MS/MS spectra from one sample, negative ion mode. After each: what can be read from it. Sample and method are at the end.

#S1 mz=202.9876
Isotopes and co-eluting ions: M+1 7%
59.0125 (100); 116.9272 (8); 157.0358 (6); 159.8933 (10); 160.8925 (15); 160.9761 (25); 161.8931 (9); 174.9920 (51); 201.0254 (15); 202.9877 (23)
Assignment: Neutral losses: CO to 174.9920, C2H2O to 160.9761. Observed at 2.2 min. Energy setting: 24.

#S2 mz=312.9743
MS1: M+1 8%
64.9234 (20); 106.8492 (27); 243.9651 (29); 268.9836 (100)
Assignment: Reads as inorganic or metal-containing ion. (p = 0.65). Observed at 2.3 min. Energy setting: 24.

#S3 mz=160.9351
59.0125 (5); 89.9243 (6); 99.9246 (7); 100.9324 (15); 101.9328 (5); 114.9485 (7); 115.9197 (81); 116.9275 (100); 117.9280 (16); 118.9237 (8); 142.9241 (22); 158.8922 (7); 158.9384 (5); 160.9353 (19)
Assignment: Reads as inorganic or metal-containing ion. (p = 0.80). Observed at 2.3 min. Energy setting: 24.

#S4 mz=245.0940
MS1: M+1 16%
54.0146 (6); 59.0126 (10); 70.0284 (13); 74.0234 (49); 116.0344 (33); 116.0501 (12) = C8H6N-; 116.9266 (9); 164.0712 (22) = C9H10NO2- loss of C4H3NO; 176.9092 (9); 203.0827 (100) = C11H11N2O2- loss of C2H2O; 241.0303 (9); 245.0934 (76) = C13H13N2O3- (precursor)
Assignment: Tentatively N-Acetyltryptophan, CC(=O)NC(Cc1c[nH]c2ccccc12)C(=O)O (C13H14N2O3, [M-H]-). The call may need more than this one scan. (p = 0.54). Observed at 1.3 min. Energy setting: 24.
Ranked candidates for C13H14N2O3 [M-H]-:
- N-Acetyltryptophan, CC(=O)NC(Cc1c[nH]c2ccccc12)C(=O)O: 0.54
- not listed: 0.46

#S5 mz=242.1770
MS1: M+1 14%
59.0125 (4); 78.9575 (2); 79.9165 (2); 88.9712 (2); 181.1591 (10); 197.8935 (2); 225.1498 (20) = C13H21O3- loss of NH3; 226.1534 (3); 242.1766 (100) = C13H24NO3- (precursor)
Assignment: Best ion formula, uncertain: C13H24NO3-. The call may need more than this one scan. (p = 0.55). Observed at 1.7 min. Energy setting: 24.
Ranked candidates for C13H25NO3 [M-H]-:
- 13-amino-13-oxotridecanoic acid, NC(=O)CCCCCCCCCCCC(=O)O (in silico): 0.10
- not listed: 0.90

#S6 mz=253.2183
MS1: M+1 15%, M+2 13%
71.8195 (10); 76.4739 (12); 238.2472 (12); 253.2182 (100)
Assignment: Best ion formula, uncertain: C16H29O2-. A better scan would help confirm this. Observed at 2.6 min. Energy setting: 24.

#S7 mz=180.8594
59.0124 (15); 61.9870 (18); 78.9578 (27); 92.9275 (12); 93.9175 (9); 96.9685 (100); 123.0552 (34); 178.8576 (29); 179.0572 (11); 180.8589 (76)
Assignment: Reads as inorganic or metal-containing ion. (p = 0.80) The spectrum may be mixed. Observed at 1.8 min. Energy setting: 24.

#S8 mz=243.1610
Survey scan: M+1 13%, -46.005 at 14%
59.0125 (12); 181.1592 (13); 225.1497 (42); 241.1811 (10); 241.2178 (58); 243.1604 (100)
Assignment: Ion formula C13H23O4-; adduct and structure open. Observed at 1.5 min. Energy setting: 24.

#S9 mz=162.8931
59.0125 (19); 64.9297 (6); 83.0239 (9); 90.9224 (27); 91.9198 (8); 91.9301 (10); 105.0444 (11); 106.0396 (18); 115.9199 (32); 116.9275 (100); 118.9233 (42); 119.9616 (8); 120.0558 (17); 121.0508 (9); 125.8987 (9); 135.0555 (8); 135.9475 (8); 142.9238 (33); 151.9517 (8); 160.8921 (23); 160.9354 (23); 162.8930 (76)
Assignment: Reads as inorganic or metal-containing ion. (p = 0.80) The spectrum may be mixed. Observed at 1.9 min. Energy setting: 24.

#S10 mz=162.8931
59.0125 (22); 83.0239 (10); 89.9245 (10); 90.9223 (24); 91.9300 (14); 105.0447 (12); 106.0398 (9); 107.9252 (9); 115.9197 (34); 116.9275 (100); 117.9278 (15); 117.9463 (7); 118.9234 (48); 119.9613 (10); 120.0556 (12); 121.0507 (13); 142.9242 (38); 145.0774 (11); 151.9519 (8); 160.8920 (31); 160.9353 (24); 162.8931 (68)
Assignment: Reads as inorganic or metal-containing ion. (p = 0.80). Observed at 2.6 min. Energy setting: 24.

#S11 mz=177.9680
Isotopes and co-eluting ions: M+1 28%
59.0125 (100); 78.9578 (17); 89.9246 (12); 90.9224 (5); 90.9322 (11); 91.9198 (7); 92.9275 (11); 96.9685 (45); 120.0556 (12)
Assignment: Reads as inorganic or metal-containing ion. (p = 0.80). Observed at 1.9 min. Energy setting: 24.

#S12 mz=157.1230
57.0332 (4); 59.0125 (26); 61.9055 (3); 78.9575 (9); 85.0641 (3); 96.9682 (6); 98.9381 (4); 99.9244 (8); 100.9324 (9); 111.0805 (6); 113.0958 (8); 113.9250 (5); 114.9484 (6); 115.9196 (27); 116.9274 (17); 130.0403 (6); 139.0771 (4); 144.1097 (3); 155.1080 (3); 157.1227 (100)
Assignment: Unknown. The spectrum may be mixed. Observed at 2.0 min. Energy setting: 24.

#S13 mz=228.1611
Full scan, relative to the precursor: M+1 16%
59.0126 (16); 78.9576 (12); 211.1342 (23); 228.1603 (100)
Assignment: Best ion formula, uncertain: C12H22NO3-. A better scan would help confirm this. Observed at 1.4 min. Energy setting: 24.

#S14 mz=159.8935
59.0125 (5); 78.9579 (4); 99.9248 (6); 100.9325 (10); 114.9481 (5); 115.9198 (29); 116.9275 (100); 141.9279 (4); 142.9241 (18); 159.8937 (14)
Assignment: Reads as inorganic or metal-containing ion. (p = 0.80) The spectrum may be mixed. Observed at 1.3 min. Energy setting: 24.

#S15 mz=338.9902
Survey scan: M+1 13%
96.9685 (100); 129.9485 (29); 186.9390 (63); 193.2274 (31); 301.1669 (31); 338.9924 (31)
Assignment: Best ion formula, uncertain: C6H13O12P2-. Much of the strong signal is not assigned to this ion. Observed at 1.3 min. Energy setting: 24.

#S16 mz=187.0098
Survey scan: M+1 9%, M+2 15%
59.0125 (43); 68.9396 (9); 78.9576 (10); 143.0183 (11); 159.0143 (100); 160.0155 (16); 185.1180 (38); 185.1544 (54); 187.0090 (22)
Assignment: Neutral losses: CO to 159.0143, CO2 to 143.0183. Observed at 2.0 min. Energy setting: 24.

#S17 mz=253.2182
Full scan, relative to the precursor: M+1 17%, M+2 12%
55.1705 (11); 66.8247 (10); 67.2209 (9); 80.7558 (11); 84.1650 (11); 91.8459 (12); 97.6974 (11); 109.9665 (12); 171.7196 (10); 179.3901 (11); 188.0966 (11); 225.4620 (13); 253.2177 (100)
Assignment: Best ion formula, uncertain: C16H29O2-. A better scan would help confirm this. Much of the strong signal is not assigned to this ion. Observed at 1.5 min. Energy setting: 24.

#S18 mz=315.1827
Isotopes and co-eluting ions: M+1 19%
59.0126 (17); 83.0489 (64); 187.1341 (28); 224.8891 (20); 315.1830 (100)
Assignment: Best ion formula, uncertain: C16H27O6-. Observed at 1.4 min. Energy setting: 24.

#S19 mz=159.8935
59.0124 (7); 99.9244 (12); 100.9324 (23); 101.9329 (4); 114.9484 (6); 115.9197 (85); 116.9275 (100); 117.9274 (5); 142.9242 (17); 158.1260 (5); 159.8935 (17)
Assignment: Reads as inorganic or metal-containing ion. (p = 0.80) The spectrum may be mixed. Observed at 2.4 min. Energy setting: 24.

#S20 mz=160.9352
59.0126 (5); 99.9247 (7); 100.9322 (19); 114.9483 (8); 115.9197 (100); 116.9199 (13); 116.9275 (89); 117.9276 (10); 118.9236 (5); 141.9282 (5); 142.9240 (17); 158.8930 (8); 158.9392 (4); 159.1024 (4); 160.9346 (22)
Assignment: Reads as inorganic or metal-containing ion. (p = 0.80) The spectrum may be mixed. Observed at 1.8 min. Energy setting: 24.

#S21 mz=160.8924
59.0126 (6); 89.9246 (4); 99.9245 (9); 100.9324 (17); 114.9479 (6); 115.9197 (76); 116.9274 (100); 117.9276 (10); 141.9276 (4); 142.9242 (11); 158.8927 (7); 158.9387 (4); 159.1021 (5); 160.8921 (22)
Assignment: Reads as inorganic or metal-containing ion. (p = 0.80) The spectrum may be mixed. Observed at 2.6 min. Energy setting: 24.

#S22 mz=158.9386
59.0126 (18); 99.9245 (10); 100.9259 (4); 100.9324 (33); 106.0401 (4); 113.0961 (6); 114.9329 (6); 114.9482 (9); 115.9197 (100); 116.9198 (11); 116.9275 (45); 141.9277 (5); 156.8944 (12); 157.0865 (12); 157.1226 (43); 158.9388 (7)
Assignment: Reads as inorganic or metal-containing ion. (p = 0.80) The spectrum may be mixed. Observed at 2.1 min. Energy setting: 24.

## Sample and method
Source: Homo sapiens
Mass spectrometer: Thermo Q Exactive Orbitrap
Material: cultured cells
Strain: mobilized peripheral blood CD34+ cells
Sample: group: mPB-CD34+; chromatography: Reversed phase; ACQUITY UPLC HSS T3 (150 x 2.1mm,1.8um)
Dataset: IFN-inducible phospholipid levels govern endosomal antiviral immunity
